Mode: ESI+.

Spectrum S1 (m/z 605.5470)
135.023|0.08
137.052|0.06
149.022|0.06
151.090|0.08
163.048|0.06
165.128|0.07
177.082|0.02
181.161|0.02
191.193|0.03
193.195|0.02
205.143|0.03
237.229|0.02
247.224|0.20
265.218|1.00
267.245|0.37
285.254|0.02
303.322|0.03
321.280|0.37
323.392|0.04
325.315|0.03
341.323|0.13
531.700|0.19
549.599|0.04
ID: Ion formula probably C39H73O4+. Retention time: 3219 s.

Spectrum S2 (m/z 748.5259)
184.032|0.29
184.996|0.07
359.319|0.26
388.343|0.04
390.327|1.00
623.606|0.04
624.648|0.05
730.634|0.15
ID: Ion formula probably C43H75NO7P+. This scan alone may not settle the call. Retention time: 3211 s.
Fragment ions: 359.319 C24H41NO+•; 388.343 C22H46NO4+

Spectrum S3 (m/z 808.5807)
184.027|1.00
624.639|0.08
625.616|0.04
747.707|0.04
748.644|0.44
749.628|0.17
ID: Ion formula probably C46H83NO8P+. Retention time: 3231 s.

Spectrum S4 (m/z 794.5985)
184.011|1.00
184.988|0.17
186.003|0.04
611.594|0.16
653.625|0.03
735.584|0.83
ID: Ion formula probably C46H85NO7P+. This scan alone may not settle the call. Some main peaks are unassigned, so the spectrum may be mixed. Retention time: 3275 s.

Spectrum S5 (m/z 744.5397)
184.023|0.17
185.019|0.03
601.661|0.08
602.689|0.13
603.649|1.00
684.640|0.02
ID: Ion formula probably C41H77NO8P+. The selected precursor is its M+2 isotope peak. Retention time: 3265 s.

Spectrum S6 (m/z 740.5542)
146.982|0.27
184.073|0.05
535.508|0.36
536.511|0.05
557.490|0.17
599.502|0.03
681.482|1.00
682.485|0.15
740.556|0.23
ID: Tentatively the lipid PC O-32:1 (C40H80NO7P, [M+Na]+). Retention time: 3269 s.
Fragment ions: 146.982 C2H5NaO4P+; 535.508 C35H67O3+; 681.482 C37H71NaO7P+; 740.556 C40H80NNaO7P+ precursor

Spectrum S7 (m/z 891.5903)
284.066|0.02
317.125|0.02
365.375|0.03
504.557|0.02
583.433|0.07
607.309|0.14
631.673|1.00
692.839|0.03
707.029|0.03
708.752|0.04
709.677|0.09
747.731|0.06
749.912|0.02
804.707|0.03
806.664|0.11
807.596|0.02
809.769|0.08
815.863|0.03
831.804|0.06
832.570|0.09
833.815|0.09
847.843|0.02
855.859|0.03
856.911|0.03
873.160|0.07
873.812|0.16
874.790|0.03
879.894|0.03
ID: Ion formula probably C47H88O13P+. This ion alone may not settle the call. Retention time: 3220 s.
Fragment ions: 583.433 C30H64O8P+

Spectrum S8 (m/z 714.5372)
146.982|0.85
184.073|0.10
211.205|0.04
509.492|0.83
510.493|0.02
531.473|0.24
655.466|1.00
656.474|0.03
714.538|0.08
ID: Probably PC O-30:0, C38H78NO7P, as [M+Na]+. Retention time: 3234 s.
Fragment ions: 146.982 C2H5NaO4P+; 509.492 C33H65O3+; 531.473 C33H64NaO3+; 655.466 C35H69NaO7P+; 714.538 C38H78NNaO7P+ precursor

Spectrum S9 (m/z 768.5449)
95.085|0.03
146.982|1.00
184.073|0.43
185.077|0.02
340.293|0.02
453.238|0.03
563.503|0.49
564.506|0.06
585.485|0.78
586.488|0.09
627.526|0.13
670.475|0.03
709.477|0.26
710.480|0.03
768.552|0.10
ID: Ion formula probably C41H80NNaO8P+. Likely class: Glycerophospholipids. Retention time: 3226 s.
Fragment ions: 146.982 C2H5NaO4P+; 709.477 C38H71NaO8P+; 768.552 C41H80NNaO8P+ precursor

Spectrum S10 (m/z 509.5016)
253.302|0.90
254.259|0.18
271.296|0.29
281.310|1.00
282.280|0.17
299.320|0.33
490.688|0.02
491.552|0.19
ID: Composition C32H65N2O2+; not identified further. This scan alone may not settle the call. Retention time: 3257 s.

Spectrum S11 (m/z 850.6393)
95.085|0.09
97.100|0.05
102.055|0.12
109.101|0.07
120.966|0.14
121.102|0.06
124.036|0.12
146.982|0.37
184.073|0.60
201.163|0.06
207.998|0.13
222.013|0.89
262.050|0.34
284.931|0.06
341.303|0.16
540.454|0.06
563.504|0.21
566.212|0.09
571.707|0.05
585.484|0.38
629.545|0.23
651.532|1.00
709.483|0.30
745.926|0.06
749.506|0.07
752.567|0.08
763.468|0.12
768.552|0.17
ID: Small ions: 121.102 C9H13+, 109.101 C8H13+, 102.055 C4H8NO2+, 97.100 C7H13+, 95.085 C7H11+. Retention time: 3263 s.

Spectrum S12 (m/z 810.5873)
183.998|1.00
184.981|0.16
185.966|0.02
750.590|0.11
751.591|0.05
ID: Ion formula probably C46H83NO8P+. The selected precursor is its M+2 isotope peak. Retention time: 3252 s.

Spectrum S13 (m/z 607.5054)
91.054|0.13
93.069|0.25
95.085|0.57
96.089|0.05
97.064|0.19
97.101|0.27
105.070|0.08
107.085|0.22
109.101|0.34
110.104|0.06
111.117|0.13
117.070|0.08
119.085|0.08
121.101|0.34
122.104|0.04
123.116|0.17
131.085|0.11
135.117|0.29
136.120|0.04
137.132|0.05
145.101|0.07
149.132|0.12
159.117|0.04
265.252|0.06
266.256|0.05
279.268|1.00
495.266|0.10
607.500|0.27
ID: Ion formula probably C41H67O3+. Retention time: 3280 s.
Fragment ions: 91.054 C7H7+; 93.069 C7H9+; 95.085 C7H11+; 97.064 C6H9O+; 97.101 C7H13+; 105.070 C8H9+; 107.085 C8H11+; 109.101 C8H13+; 111.117 C8H15+; 117.070 C9H9+; 119.085 C9H11+; 121.101 C9H13+; 123.116 C9H15+; 131.085 C10H11+; 135.117 C10H15+; 137.132 C10H17+; 145.101 C11H13+; 149.132 C11H17+; 159.117 C12H15+; 265.252 C18H33O+; 279.268 C19H35O+

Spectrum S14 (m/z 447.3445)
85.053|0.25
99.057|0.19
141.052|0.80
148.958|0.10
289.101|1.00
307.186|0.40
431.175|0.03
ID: Ion formula probably C28H47O4+. This scan alone may not settle the call. Some main peaks are unassigned, so the spectrum may be mixed. Retention time: 3239 s.

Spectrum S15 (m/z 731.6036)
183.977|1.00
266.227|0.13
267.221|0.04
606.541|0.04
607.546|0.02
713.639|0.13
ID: Composition C41H84N2O6P+; not identified further. This scan alone may not settle the call. Some main peaks are unassigned, so the spectrum may be mixed. Retention time: 3276 s.

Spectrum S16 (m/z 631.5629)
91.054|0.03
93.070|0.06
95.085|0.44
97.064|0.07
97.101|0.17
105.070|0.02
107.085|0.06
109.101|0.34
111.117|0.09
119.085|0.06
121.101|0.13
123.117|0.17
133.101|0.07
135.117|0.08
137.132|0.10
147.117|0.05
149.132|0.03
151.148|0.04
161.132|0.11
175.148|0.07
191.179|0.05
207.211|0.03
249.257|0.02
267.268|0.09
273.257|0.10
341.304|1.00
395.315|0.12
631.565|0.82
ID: Likely formula C41H76O5 ([M+H-H2O]+, ion C41H75O4+). Likely class: Glycerolipids. Retention time: 3267 s.
Fragment ions: 93.070 C7H9+; 95.085 C7H11+; 97.064 C6H9O+; 97.101 C7H13+; 107.085 C8H11+; 109.101 C8H13+; 111.117 C8H15+; 119.085 C9H11+; 121.101 C9H13+; 123.117 C9H15+; 133.101 C10H13+; 135.117 C10H15+; 137.132 C10H17+; 147.117 C11H15+; 161.132 C12H17+; 175.148 C13H19+; 191.179 C14H23+; 267.268 C18H35O+; 273.257 C20H33+; 341.304 C21H41O3+; 395.315 C24H43O4+; 631.565 C41H75O4+ precursor

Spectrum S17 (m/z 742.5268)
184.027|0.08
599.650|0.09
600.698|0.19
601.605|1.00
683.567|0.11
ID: Ion formula probably C41H75NO8P+. The selected precursor is its M+2 isotope peak. Retention time: 3212 s.

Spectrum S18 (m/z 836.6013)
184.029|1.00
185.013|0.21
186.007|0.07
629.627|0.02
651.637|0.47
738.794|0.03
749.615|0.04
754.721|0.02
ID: Ion formula probably C48H85NO8P+. The selected precursor is its M+2 isotope peak. Retention time: 3216 s.

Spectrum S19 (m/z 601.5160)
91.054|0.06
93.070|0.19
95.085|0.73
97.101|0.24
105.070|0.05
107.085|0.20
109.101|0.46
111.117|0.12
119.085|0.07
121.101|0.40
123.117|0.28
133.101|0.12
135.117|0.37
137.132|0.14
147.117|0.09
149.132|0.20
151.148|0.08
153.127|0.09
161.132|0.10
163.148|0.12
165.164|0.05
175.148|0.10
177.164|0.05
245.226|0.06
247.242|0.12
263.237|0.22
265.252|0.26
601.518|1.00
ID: Likely formula C39H70O5 ([M+H-H2O]+, ion C39H69O4+). Retention time: 3259 s.
Fragment ions: 91.054 C7H7+; 93.070 C7H9+; 95.085 C7H11+; 97.101 C7H13+; 105.070 C8H9+; 107.085 C8H11+; 109.101 C8H13+; 111.117 C8H15+; 119.085 C9H11+; 121.101 C9H13+; 123.117 C9H15+; 133.101 C10H13+; 135.117 C10H15+; 137.132 C10H17+; 147.117 C11H15+; 149.132 C11H17+; 151.148 C11H19+; 153.127 C10H17O+; 161.132 C12H17+; 163.148 C12H19+; 165.164 C12H21+; 175.148 C13H19+; 177.164 C13H21+; 245.226 C18H29+; 247.242 C18H31+; 263.237 C18H31O+; 265.252 C18H33O+; 601.518 C39H69O4+ precursor

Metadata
Species: Homo sapiens
Acquired on: LTQ Orbitrap Velos
Sample: time: 3 hours; material: Calu-3 2B4 cells; treatment: MERS-CoV delta4b mutant infection; method: lipidomics, positive mode
Dataset: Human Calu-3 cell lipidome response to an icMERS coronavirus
